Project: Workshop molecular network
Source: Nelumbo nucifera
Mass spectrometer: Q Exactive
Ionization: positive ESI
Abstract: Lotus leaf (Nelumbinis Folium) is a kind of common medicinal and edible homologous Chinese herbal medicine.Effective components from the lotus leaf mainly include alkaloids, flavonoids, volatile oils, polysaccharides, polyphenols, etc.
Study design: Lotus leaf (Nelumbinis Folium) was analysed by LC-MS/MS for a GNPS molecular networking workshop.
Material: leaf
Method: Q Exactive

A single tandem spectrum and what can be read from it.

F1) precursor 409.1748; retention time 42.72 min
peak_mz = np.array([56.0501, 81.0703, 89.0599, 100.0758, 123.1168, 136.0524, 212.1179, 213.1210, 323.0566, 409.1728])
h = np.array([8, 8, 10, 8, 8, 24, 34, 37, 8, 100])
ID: Best ion formula, uncertain: C21H26N2NaO5+. Another ion of the same compound would help confirm this. Estimated probability 0.58.
Peak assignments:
- 56.0501: C3H6N+
- 81.0703: C6H9+
- 100.0758: C5H10NO+
- 123.1168: C9H15+
- 136.0524: C8H8O2+•
- 212.1179: C13H17NaO+•
- 213.1210: C8H18N2NaO3+
- 409.1728: C21H26N2NaO5+ precursor
